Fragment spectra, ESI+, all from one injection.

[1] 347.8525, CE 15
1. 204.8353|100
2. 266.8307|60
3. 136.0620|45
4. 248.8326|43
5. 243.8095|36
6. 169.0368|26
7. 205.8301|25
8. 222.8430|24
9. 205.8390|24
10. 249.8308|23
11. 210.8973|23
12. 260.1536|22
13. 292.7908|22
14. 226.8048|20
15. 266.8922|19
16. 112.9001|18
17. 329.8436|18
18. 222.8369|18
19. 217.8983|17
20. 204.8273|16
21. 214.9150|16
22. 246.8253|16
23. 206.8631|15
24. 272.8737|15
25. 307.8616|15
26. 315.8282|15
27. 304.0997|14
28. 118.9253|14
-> By mass alone: 136.0620 C5H6N5+. Often a marker: 136.0620 (protonated adenine); isomers are possible. No formula scored well. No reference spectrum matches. The spectrum may be mixed. Observed at 19.6 min.

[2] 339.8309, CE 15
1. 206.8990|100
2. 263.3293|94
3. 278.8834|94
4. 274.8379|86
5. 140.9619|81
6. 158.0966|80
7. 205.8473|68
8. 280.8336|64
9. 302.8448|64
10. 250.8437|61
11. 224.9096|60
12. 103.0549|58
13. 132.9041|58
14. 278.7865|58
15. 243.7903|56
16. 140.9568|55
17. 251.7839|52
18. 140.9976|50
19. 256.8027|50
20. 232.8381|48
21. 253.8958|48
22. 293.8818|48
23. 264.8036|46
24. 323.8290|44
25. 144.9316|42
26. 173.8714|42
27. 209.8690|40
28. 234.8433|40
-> By mass alone: 103.0549 C8H7+. No formula scored well. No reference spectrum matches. Observed at 19.6 min.

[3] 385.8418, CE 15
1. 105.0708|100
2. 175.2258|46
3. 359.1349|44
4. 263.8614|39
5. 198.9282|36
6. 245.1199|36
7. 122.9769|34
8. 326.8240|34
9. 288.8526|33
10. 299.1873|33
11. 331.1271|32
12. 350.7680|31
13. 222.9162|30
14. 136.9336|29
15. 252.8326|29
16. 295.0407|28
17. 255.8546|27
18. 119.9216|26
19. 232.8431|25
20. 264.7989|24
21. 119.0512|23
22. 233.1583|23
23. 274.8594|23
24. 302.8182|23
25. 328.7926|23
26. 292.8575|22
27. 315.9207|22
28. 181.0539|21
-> By mass alone: 105.0708 C8H9+. No formula scored well. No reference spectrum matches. The spectrum may be mixed. Observed at 19.9 min.

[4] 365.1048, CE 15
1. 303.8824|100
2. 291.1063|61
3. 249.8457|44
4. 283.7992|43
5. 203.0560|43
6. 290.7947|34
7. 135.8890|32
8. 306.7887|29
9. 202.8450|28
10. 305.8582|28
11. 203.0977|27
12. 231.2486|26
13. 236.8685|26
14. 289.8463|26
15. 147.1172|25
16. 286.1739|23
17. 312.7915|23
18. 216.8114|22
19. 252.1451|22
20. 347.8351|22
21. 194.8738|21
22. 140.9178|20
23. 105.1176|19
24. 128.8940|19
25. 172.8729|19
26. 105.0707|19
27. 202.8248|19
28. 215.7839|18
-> Precursor loses C2H2O3 to 291.1063. By mass alone: 147.1172 C11H15+, 105.0707 C8H9+. No formula scored well. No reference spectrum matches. The spectrum may be mixed. Observed at 20.4 min.

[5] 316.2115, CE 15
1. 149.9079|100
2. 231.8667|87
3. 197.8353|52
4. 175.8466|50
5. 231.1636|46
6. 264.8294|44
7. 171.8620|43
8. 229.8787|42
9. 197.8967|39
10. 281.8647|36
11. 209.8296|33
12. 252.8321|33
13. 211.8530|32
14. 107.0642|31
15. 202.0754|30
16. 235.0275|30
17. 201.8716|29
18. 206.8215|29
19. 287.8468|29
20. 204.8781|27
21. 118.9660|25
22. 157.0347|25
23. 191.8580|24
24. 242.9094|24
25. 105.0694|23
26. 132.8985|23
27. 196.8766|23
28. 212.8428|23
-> By mass alone: 105.0694 C8H9+. No formula scored well. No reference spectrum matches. The spectrum may be mixed. Observed at 21.2 min.

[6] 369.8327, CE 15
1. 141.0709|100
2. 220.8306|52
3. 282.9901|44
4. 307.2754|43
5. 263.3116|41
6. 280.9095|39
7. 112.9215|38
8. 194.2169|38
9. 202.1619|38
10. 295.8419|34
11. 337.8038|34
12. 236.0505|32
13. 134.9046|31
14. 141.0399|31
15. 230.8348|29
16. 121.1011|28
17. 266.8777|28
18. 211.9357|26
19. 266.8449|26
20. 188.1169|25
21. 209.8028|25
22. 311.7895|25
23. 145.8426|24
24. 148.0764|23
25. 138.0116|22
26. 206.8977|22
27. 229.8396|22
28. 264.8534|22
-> By mass alone: 141.0709 C11H9+, 121.1011 C9H13+. No formula scored well. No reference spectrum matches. The spectrum may be mixed. Observed at 21.7 min.

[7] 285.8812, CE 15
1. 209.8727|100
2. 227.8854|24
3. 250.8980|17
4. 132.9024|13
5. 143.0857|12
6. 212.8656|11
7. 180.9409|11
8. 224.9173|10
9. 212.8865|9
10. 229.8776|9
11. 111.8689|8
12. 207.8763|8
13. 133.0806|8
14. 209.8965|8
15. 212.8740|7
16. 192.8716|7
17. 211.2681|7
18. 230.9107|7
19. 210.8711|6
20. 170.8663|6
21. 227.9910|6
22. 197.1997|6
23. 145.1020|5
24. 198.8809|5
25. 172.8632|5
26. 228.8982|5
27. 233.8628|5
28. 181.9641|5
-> No formula scored well. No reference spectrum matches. Observed at 22.8 min.

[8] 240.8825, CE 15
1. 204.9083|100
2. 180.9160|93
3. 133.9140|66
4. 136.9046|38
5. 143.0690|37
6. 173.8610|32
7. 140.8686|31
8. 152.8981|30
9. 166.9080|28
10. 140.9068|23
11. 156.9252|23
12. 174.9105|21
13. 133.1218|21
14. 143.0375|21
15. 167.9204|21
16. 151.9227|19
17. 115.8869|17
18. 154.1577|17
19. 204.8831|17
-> Precursor loses HCl to 204.9083. No formula scored well. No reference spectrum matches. Observed at 23.6 min.

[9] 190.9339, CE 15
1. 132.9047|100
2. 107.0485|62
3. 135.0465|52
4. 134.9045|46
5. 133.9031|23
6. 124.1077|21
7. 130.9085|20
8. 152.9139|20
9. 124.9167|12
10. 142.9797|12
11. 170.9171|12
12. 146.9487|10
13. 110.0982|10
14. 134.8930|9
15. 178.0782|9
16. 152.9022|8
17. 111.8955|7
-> Likely inorganic or metal-containing ion. Observed at 24.4 min.

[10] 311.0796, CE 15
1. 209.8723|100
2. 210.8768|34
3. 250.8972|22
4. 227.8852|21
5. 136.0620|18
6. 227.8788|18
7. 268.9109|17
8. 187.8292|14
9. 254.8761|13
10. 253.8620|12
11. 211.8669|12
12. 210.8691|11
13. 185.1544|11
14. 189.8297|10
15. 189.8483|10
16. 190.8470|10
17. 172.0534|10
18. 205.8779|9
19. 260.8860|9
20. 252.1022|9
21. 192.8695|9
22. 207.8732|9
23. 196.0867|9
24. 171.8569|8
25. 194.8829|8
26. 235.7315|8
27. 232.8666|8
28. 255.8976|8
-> Ion formula probably C12H15N4O4S+. Some main peaks are unassigned, so the spectrum may be mixed. Observed at 24.9 min.

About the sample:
Instrument: Waters SYNAPT G2-S
